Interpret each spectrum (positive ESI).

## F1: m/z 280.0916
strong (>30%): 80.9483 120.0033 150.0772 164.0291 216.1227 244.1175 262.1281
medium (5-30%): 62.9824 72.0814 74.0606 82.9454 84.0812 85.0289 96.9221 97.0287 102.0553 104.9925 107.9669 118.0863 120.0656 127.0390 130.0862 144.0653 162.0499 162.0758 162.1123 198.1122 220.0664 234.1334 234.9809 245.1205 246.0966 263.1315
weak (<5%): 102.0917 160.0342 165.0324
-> Tentative composition C8H20NNaO6P+. This spectrum alone may not be enough to confirm it. RT 0.2 min.

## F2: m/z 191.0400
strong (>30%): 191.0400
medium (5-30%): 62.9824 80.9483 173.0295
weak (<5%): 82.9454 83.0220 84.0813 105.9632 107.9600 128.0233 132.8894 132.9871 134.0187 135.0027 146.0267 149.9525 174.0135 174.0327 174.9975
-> Neutral losses: NH3 to 174.0135, H2O to 173.0295. RT 0.3 min.

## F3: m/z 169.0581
strong (>30%): 124.0869 151.0476 [C5H8N2NaO2+ (H2O lost)] 152.0316 [C5H7NNaO3+ (NH3 lost)]
medium (5-30%): 100.1123 109.0762 124.0369 [C4H7NNaO2+ (CH3NO lost)] 125.1073 141.0405 152.0509 169.0581 [precursor]
weak (<5%): 70.0658 74.9314 83.0608 84.0448 84.9602 88.9528 96.0686 97.0763 98.0352 113.9637 124.1120 125.0709 125.0904 126.0298 126.1025 128.0194 130.0499 133.9678 140.1306 142.1462 146.0299 147.0248 150.0546 152.0087 153.0346
-> [M+Na]+ of C5H10N2O3, probably Glutamine, NC(=O)CCC(N)C(=O)O. Class: Carboxylic acids and derivatives. RT 0.3 min.
Structure candidates for C5H10N2O3 [M+Na]+, most likely first: Glutamine, NC(=O)CCC(N)C(=O)O (0.81) | something else (0.19)

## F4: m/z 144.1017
strong (>30%): 144.1017 [precursor]
medium (5-30%): 84.9601 98.0967 [C6H12N+ (CH2O2 lost)] 100.0760 [C5H10NO+ (C2H4O lost)] 100.1124 [C6H14N+ (CO2 lost)] 114.1153
weak (<5%): 56.9655 58.0658 [C3H8N+ (C4H6O2 lost)] 69.0341 72.0813 [C4H10N+ (C3H4O2 lost)] 82.0657 84.0448 84.0812 [C5H10N+ (C2H4O2 lost)] 85.0288 [C4H5O2+ (C3H9N lost)] 85.0593 85.0765 86.0605 97.0286 98.0604 99.0443 101.1157 102.9705 113.9638 115.1186 116.9720 116.9973 120.9809 121.9661 122.0193
-> Tentative composition C7H14NO2+. RT 0.3 min.

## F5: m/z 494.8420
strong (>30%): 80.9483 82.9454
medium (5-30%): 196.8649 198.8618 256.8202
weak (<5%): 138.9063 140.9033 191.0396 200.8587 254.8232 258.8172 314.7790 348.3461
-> Reads as inorganic or metal-containing ion. RT 0.3 min.

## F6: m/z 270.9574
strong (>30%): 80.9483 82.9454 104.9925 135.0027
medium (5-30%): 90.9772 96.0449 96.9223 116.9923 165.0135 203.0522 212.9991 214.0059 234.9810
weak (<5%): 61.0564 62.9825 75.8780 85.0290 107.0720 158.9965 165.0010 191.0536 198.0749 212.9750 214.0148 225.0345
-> Reads as inorganic or metal-containing ion. This scan alone may not settle the call. RT 0.3 min.

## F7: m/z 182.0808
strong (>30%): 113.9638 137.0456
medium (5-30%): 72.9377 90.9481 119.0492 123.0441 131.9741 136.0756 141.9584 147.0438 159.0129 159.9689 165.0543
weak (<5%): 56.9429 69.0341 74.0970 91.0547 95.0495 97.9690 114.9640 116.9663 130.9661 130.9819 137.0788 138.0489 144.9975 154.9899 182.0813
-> Ion formula C9H12NO3+; adduct and structure open. Some main peaks are unassigned, so the spectrum may be mixed. RT 0.3 min.

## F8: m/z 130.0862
strong (>30%): 84.0449 [C4H6NO+ (C2H6O lost)] 84.0812 [C5H10N+ (CH2O2 lost)]
medium (5-30%): 85.0482 130.0862 [precursor]
weak (<5%): 56.0502 74.0242 83.0609 85.0846 86.0968 90.0554 90.9036 97.0079
-> Tentatively Pipecolic acid, O=C(O)C1CCCCN1 (C6H11NO2, [M+H]+). Class: Carboxylic acids and derivatives. RT 0.3 min.
Structure candidates for C6H11NO2 [M+H]+, most likely first: Pipecolic acid, O=C(O)C1CCCCN1 (0.69) | something else (0.31)

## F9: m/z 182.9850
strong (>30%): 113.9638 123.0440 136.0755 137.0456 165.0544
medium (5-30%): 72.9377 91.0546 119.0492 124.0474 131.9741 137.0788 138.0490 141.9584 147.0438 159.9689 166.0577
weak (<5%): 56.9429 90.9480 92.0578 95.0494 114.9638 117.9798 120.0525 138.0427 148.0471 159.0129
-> Likely iron adduct ion: FeC5H7N2O2+. This scan alone may not settle the call. RT 0.3 min.

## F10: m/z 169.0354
strong (>30%): 169.0354 [precursor]
medium (5-30%): 126.0298 [C4H4N3O2+ (HNCO lost)] 141.0405 [C4H5N4O2+ (CO lost)] 152.0089
weak (<5%): 55.0298 [C2H3N2+] 70.0406 88.9530 98.0352 [C3H4N3O+ (C2HNO2 lost)] 99.0191 [C3H3N2O2+ (C2H2N2O lost)] 100.1124 105.0371 109.0650 124.0870 124.1121 125.1076 126.9553 127.0331 128.0193 140.1306 142.0439 144.0402 144.9972 146.0297 147.9449 150.0547 151.0475 152.0317 163.9768
-> [M+H]+ of C5H4N4O3, probably Uric acid, O=c1[nH]c(=O)c2[nH]c(O)nc2[nH]1. Class: Imidazopyrimidines. RT 0.3 min.
Structure candidates for C5H4N4O3 [M+H]+, most likely first: Uric acid, O=c1[nH]c(=O)c2[nH]c(O)nc2[nH]1 (0.86) | 2,4-dihydro-1H-pyrazolo[4,3-d]pyrimidine-3,5,7-trione, O=c1[nH]c(=O)c2[nH][nH]c(=O)c2[nH]1 (0.04) | something else (0.10)

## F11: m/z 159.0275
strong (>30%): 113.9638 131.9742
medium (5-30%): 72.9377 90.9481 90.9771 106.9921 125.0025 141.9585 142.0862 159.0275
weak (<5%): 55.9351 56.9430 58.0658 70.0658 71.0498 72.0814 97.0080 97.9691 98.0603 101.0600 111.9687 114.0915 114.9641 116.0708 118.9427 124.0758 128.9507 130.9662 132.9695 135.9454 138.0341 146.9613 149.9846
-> Reads as inorganic or metal-containing ion. This scan alone may not settle the call. RT 0.3 min.

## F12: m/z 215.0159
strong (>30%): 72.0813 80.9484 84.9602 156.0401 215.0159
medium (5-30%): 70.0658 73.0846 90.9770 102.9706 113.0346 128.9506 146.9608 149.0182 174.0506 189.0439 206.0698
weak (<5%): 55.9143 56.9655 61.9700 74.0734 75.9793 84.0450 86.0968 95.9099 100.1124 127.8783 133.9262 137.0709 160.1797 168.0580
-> Tentative composition C6H8NaO7+. This scan alone may not settle the call. Some main peaks are unassigned, so the spectrum may be mixed. RT 0.3 min.

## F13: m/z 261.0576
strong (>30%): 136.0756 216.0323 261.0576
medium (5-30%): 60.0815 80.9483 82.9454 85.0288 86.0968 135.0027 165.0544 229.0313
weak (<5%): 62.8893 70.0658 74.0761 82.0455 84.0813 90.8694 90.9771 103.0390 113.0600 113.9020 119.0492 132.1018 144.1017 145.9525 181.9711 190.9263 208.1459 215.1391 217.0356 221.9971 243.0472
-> Neutral losses: CH4O to 229.0313. Small ions: 85.0288 C4H5O2+. Possible markers: 85.0288 (the acylcarnitine marker). RT 0.3 min.

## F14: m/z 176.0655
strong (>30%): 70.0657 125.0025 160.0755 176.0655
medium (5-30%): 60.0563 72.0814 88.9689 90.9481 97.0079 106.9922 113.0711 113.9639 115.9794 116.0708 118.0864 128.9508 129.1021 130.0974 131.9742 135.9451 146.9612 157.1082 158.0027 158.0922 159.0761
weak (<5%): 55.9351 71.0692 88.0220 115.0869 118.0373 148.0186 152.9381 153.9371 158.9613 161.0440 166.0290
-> Small ions: 113.0711 C5H9N2O+. RT 0.4 min.

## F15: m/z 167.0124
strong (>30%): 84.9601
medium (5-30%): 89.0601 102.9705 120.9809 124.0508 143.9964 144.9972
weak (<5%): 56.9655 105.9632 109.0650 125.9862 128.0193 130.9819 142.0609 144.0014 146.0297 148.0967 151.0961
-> Reads as inorganic or metal-containing ion. RT 0.4 min.

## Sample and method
Organism: Homo sapiens
Instrument: Q Exactive
Material: blood plasma
Project: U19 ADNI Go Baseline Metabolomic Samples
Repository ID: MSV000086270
